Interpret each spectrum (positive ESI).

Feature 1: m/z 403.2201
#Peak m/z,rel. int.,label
70.066,71,C4H8N+
72.081,999,C4H10N+
84.045,92,C4H6NO+
84.081,35,
86.097,596,C5H12N+
90.055,19,
102.055,196,C4H8NO2+
116.071,40,C5H10NO2+
127.073,124,
129.102,177,C6H13N2O+
130.050,51,C5H8NO3+
139.073,241,
148.060,212,C5H10NO4+
151.073,23,
155.081,64,C7H11N2O2+
157.097,127,C7H13N2O2+
161.092,26,
173.092,182,C7H13N2O3+
175.106,27,
175.121,24,
183.113,24,
185.165,59,C10H21N2O+
197.129,26,
201.087,219,C8H13N2O4+
201.123,44,C9H17N2O3+
203.139,201,C9H19N2O3+
211.144,93,C11H19N2O2+
213.159,38,
215.139,41,C10H19N2O3+
229.118,56,C10H17N2O4+
247.129,135,C10H19N2O5+
256.165,101,C12H22N3O3+
277.138,28,
304.150,32,
314.171,44,
403.221,87,C17H31N4O7+ precursor
Which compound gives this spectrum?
Tentative composition C17H31N4O7+. (p = 0.53). RT = 7.2 min

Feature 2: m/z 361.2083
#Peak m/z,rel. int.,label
70.066,320,C4H8N+
72.081,149,C4H10N+
74.061,999,C3H8NO+
83.061,59,C4H7N2+
84.045,286,C4H6NO+
84.081,223,C5H10N+
86.097,370,C5H12N+
101.071,94,C4H9N2O+
110.072,98,C5H8N3+
112.087,48,C5H10N3+
115.087,47,C5H11N2O+
116.071,98,C5H10NO2+
119.082,790,C4H11N2O2+
129.066,39,
129.102,189,C6H13N2O+
131.082,53,C5H11N2O2+
132.102,137,C6H14NO2+
140.071,50,C7H10NO2+
143.118,63,C7H15N2O+
158.092,53,C6H12N3O2+
159.076,57,C6H11N2O3+
159.092,67,C10H11N2+
173.056,40,C6H9N2O4+
175.119,154,C6H15N4O2+
178.050,78,C9H8NO3+
195.076,249,C9H11N2O3+
197.128,80,C10H17N2O2+
202.119,42,C8H16N3O3+
203.139,43,C9H19N2O3+
212.103,74,C9H14N3O3+
230.113,722,C9H16N3O4+
237.123,60,C12H17N2O3+
242.150,127,C11H20N3O3+
243.134,83,C11H19N2O4+
283.128,161,C13H19N2O5+ loss of C2H10N2O
344.181,57,
What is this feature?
Tentatively Thr-Gln-Ile, CCC(C)C(NC(=O)C(CCC(N)=O)NC(=O)C(N)C(C)O)C(=O)O or a related isomer (C15H28N4O6, [M+H]+). (p = 0.51). RT = 7.2 min.
Ranked candidates for C15H28N4O6 [M+H]+: Thr-Gln-Leu, CC(C)CC(NC(=O)C(CCC(N)=O)NC(=O)C(N)C(C)O)C(=O)O: 17%; Thr-Gln-Ile, CCC(C)C(NC(=O)C(CCC(N)=O)NC(=O)C(N)C(C)O)C(=O)O: 9%; other: 74%

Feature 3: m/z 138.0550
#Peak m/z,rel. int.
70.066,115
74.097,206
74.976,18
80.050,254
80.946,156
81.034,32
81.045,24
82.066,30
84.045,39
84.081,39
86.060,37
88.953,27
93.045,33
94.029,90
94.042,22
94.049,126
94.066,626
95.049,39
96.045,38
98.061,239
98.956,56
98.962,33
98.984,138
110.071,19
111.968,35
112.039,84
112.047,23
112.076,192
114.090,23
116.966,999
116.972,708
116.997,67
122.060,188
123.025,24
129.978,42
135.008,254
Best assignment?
Composition C7H8NO2+; not identified further. Possibly formed in the source. Some main peaks are unassigned, so the spectrum may be mixed. RT = 7.2 min

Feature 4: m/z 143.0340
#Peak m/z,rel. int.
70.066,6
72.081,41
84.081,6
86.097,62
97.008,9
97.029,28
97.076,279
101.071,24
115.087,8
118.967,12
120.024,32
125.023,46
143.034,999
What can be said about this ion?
Neutral losses: H2O to 125.023. Low-mass fragments fit 125.023 C6H5O3+, 97.029 C5H5O2+. RT = 7.2 min

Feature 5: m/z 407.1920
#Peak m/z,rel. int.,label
70.066,999,C4H8N+
71.069,92,
72.081,241,C4H10N+
74.061,90,C3H8NO+
83.061,111,C4H7N2+
84.045,208,C4H6NO+
84.081,318,C5H10N+
86.097,300,C5H12N+
88.040,50,C3H6NO2+
101.071,57,C4H9N2O+
102.055,83,C4H8NO2+
104.053,51,
110.072,242,C5H8N3+
116.071,93,C5H10NO2+
120.081,103,C8H10N+
128.071,62,C6H10NO2+
129.102,304,C6H13N2O+
130.050,56,C5H8NO3+
130.086,47,C6H12NO2+
136.076,158,C8H10NO+
137.079,77,
150.077,117,
169.097,48,C8H13N2O2+
175.119,55,C6H15N4O2+
180.113,45,C9H14N3O+
181.097,104,C9H13N2O2+
182.081,111,C9H12NO3+
182.101,83,
183.085,67,
187.108,73,C8H15N2O3+
187.144,124,C9H19N2O2+
208.108,66,C10H14N3O2+
209.093,65,C10H13N2O3+
209.112,60,
259.092,49,
390.184,164,
What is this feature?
Tentative composition C19H27N4O6+. (p = 0.53). RT = 7.2 min

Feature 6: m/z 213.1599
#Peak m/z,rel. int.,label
70.066,999,C4H8N+
72.081,964,C4H10N+
74.061,222,C3H8NO+
82.066,111,C5H8N+
84.045,130,C4H6NO+
84.081,235,C5H10N+
85.040,64,C3H5N2O+
86.097,952,C5H12N+
88.040,138,C3H6NO2+
96.081,36,
98.097,52,C6H12N+
99.092,154,C5H11N2+
101.071,165,C4H9N2O+
102.055,39,
109.077,42,C6H9N2+
110.072,43,
115.051,77,C4H7N2O2+ loss of C7H14
116.071,395,C5H10NO2+ loss of C6H11N
120.081,38,
127.087,576,C6H11N2O+ loss of C5H10O
128.070,54,C6H10NO2+ loss of C5H11N
129.102,113,C6H13N2O+ loss of C5H8O
132.079,46,
140.034,36,
142.086,235,C7H12NO2+ loss of C4H9N
142.123,118,C8H16NO+ loss of C3H5NO
143.118,63,C7H15N2O+ loss of C4H6O
144.077,105,
152.107,40,C9H14NO+ loss of C2H7NO
155.081,106,C7H11N2O2+ loss of C4H10
169.097,82,C8H13N2O2+ loss of C3H8
169.133,48,C9H17N2O+ loss of C2H4O
175.119,62,
187.108,312,
187.144,318,C9H19N2O2+ loss of C2H2
197.092,373,
Best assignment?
Tentative composition C11H21N2O2+. (p = 0.83). RT = 7.3 min

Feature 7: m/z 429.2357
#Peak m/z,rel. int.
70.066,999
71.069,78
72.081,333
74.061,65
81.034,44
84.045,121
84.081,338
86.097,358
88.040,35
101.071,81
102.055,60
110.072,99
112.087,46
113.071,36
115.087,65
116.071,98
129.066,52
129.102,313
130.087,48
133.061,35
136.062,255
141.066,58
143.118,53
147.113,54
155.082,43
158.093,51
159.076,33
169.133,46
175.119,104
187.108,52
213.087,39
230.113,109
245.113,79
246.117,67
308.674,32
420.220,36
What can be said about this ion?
Low-mass fragments fit 158.093 C6H12N3O2+, 147.113 C6H15N2O2+, 143.118 C7H15N2O+, 141.066 C6H9N2O2+, 136.062 C5H6N5+, 129.102 C6H13N2O+, 129.066 C5H9N2O2+, 116.071 C5H10NO2+, 115.087 C5H11N2O+, 110.072 C5H8N3+, 102.055 C4H8NO2+, 101.071 C4H9N2O+, 86.097 C5H12N+, 84.081 C5H10N+, 84.045 C4H6NO+. Commonly read as 136.062 (protonated adenine), 86.097 (leucine or isoleucine immonium), 84.081 (lysine or pipecolate immonium), though other structures fit. RT = 7.3 min

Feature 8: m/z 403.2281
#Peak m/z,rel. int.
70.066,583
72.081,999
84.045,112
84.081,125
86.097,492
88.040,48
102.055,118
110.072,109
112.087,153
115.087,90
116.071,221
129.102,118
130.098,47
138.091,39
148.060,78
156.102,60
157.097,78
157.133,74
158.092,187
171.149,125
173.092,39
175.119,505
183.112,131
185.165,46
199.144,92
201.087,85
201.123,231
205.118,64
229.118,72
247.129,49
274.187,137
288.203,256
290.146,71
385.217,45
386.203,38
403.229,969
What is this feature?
Neutral losses: C5H7NO3 to 274.187. Low-mass fragments fit 171.149 C9H19N2O+, 158.092 C6H12N3O2+, 157.097 C7H13N2O2+, 156.102 C8H14NO2+, 129.102 C6H13N2O+, 116.071 C5H10NO2+, 115.087 C5H11N2O+, 112.087 C5H10N3+, 110.072 C5H8N3+, 102.055 C4H8NO2+, 86.097 C5H12N+, 84.081 C5H10N+, 84.045 C4H6NO+, 72.081 C4H10N+. Commonly read as 86.097 (leucine or isoleucine immonium), though other structures fit. RT = 7.3 min

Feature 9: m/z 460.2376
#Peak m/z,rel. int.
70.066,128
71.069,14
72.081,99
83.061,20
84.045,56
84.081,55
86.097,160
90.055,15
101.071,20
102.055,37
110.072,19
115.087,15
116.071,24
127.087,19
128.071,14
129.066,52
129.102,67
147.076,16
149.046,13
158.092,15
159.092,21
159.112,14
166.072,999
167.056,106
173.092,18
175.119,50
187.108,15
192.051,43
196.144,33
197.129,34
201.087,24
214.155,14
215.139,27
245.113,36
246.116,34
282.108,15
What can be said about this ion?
Low-mass fragments fit 167.056 C6H7N4O2+, 166.072 C6H8N5O+, 129.102 C6H13N2O+, 129.066 C5H9N2O2+, 86.097 C5H12N+, 84.081 C5H10N+, 84.045 C4H6NO+. Commonly read as 86.097 (leucine or isoleucine immonium), though other structures fit. Formula candidates: C23H34N5O3S+ (score 0.15, explains 84%). RT = 7.3 min

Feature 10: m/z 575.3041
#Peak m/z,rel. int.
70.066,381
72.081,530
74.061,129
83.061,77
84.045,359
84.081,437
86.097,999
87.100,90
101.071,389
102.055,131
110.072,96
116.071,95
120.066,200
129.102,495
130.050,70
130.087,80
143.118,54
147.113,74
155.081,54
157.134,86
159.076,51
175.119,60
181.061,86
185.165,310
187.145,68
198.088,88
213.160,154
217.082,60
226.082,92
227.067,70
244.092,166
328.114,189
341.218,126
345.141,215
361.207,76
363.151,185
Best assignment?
Low-mass fragments fit 159.076 C6H11N2O3+, 157.134 C8H17N2O+, 155.081 C7H11N2O2+, 147.113 C6H15N2O2+, 130.087 C6H12NO2+, 130.050 C5H8NO3+, 129.102 C6H13N2O+, 120.066 C4H10NO3+, 116.071 C5H10NO2+, 110.072 C5H8N3+, 102.055 C4H8NO2+, 101.071 C4H9N2O+, 86.097 C5H12N+, 84.081 C5H10N+, 84.045 C4H6NO+, 83.061 C4H7N2+, 74.061 C3H8NO+. Commonly read as 86.097 (leucine or isoleucine immonium), 84.081 (lysine or pipecolate immonium), 84.045 (glutamate or glutamine fragment), though other structures fit. RT = 7.3 min

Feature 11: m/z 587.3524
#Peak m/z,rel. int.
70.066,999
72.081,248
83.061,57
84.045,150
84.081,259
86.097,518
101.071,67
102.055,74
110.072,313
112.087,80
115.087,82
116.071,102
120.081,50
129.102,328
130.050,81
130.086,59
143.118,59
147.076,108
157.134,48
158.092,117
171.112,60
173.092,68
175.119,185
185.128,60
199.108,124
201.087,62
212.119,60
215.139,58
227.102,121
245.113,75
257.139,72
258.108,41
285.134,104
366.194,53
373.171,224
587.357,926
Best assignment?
Low-mass fragments fit 173.092 C7H13N2O3+, 147.076 C5H11N2O3+, 143.118 C7H15N2O+, 130.086 C6H12NO2+, 130.050 C5H8NO3+, 129.102 C6H13N2O+, 120.081 C8H10N+, 116.071 C5H10NO2+, 115.087 C5H11N2O+, 112.087 C5H10N3+, 110.072 C5H8N3+, 102.055 C4H8NO2+, 101.071 C4H9N2O+, 86.097 C5H12N+, 84.081 C5H10N+, 84.045 C4H6NO+, 83.061 C4H7N2+. Commonly read as 110.072 (histidine immonium), 86.097 (leucine or isoleucine immonium), 84.081 (lysine or pipecolate immonium), though other structures fit. RT = 7.3 min

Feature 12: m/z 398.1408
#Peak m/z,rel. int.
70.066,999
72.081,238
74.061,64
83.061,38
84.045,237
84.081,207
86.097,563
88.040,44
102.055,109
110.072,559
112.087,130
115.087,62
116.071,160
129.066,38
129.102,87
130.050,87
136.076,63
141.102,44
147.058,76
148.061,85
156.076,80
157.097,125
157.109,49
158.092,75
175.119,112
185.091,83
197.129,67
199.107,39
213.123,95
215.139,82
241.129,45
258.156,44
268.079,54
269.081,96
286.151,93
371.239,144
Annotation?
Low-mass fragments fit 158.092 C6H12N3O2+, 157.097 C7H13N2O2+, 148.061 C5H10NO4+, 136.076 C8H10NO+, 130.050 C5H8NO3+, 129.102 C6H13N2O+, 116.071 C5H10NO2+, 115.087 C5H11N2O+, 112.087 C5H10N3+, 110.072 C5H8N3+, 102.055 C4H8NO2+, 86.097 C5H12N+, 84.081 C5H10N+, 84.045 C4H6NO+, 72.081 C4H10N+. Commonly read as 110.072 (histidine immonium), 86.097 (leucine or isoleucine immonium), 84.081 (lysine or pipecolate immonium), though other structures fit. RT = 7.3 min

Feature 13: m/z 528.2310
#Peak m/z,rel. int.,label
70.066,999,C4H8N+
72.081,88,C4H10N+
74.061,22,
84.045,32,
84.081,85,C5H10N+
86.097,71,C5H12N+
110.072,58,C5H8N3+
115.087,20,
116.071,37,
124.076,25,
124.112,41,C8H14N+
127.087,16,
129.102,121,C6H13N2O+
130.106,36,
141.102,33,
142.087,23,
155.081,21,
167.081,15,
169.134,17,
173.092,22,
175.119,19,
185.092,105,C8H13N2O3+
199.071,16,
213.087,136,C9H13N2O4+
230.114,17,
256.129,22,
314.098,20,
328.114,266,C13H18N3O7+
348.130,15,
411.151,151,C17H23N4O8+
429.162,82,C17H25N4O9+ loss of C5H9NO
456.208,31,
482.225,37,
500.236,61,C21H34N5O9+ loss of CO
510.219,60,
528.231,22,C22H34N5O10+ precursor
Identity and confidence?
Ion C22H34N5O10+, likely [M+H]+ of C22H33N5O10; structure open. (p = 0.88). RT = 7.3 min

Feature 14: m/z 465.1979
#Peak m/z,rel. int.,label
70.066,999,C4H8N+
72.081,122,C4H10N+
74.061,48,C3H8NO+
84.045,32,
84.081,78,C5H10N+
86.097,89,C5H12N+
91.055,14,
102.055,16,
104.053,19,
110.072,155,C5H8N3+
116.071,14,
119.049,17,
120.081,18,
129.102,48,C6H13N2O+
136.076,265,C8H10NO+
144.066,14,
145.097,12,
150.058,26,
156.077,17,
166.062,12,
169.097,16,
185.092,17,
187.108,689,C8H15N2O3+
190.053,18,
207.113,42,C11H15N2O2+
213.087,13,
215.103,18,
217.082,12,
231.097,298,C9H15N2O5+
233.093,36,
235.118,20,
237.135,13,
251.105,52,
279.098,18,
302.135,16,
350.220,23,
What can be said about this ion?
Tentative composition C21H29N4O8+. The call may need more than this one scan. (p = 0.64). RT = 7.4 min

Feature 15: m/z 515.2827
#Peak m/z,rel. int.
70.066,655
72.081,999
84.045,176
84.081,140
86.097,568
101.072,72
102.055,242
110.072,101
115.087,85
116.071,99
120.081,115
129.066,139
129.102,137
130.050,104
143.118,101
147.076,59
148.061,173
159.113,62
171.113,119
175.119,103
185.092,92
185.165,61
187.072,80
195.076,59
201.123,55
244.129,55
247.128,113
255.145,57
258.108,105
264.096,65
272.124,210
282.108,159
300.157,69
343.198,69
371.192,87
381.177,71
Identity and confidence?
Low-mass fragments fit 171.113 C8H15N2O2+, 159.113 C7H15N2O2+, 148.061 C5H10NO4+, 147.076 C5H11N2O3+, 143.118 C7H15N2O+, 130.050 C5H8NO3+, 129.102 C6H13N2O+, 129.066 C5H9N2O2+, 120.081 C8H10N+, 116.071 C5H10NO2+, 115.087 C5H11N2O+, 110.072 C5H8N3+, 102.055 C4H8NO2+, 101.072 C4H9N2O+, 86.097 C5H12N+, 84.081 C5H10N+, 84.045 C4H6NO+. Commonly read as 86.097 (leucine or isoleucine immonium), 84.045 (glutamate or glutamine fragment), though other structures fit. RT = 7.4 min

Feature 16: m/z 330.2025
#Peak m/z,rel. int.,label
70.066,999,C4H8N+
72.081,57,C4H10N+
74.061,42,C3H8NO+
84.045,25,
84.081,62,C5H10N+
86.097,497,C5H12N+
87.100,12,
98.060,29,
102.055,19,
110.072,37,
112.087,10,
115.087,14,
116.071,293,C5H10NO2+
120.066,30,
124.076,13,
126.055,17,
129.102,35,
130.050,14,
130.086,11,
142.086,12,
142.123,47,C8H16NO+
152.107,10,
175.119,19,
183.149,99,C10H19N2O+
187.144,73,C9H19N2O2+
199.108,48,C9H15N2O3+
211.144,113,C11H19N2O2+
215.139,67,C10H19N2O3+
217.118,737,C9H17N2O4+
227.101,13,
243.133,18,
312.192,35,
330.202,143,C15H28N3O5+ precursor
What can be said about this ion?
Tentatively Ile-Pro-Thr, CCC(C)C(N)C(=O)N1CCCC1C(=O)NC(C(=O)O)C(C)O or a related isomer (C15H27N3O5, [M+H]+). (p = 0.61). RT = 7.4 min.
Ranked candidates for C15H27N3O5 [M+H]+: Ile-Pro-Thr, CCC(C)C(N)C(=O)N1CCCC1C(=O)NC(C(=O)O)C(C)O: 61%; Leu-Pro-Thr, CC(C)CC(N)C(=O)N1CCCC1C(=O)NC(C(=O)O)C(C)O: 12%; other: 27%

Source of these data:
Source: Streptomyces clavuligerus
Run details: strain: ATCC 27064
Project: Streptomyces clavuligerus Lab
MassIVE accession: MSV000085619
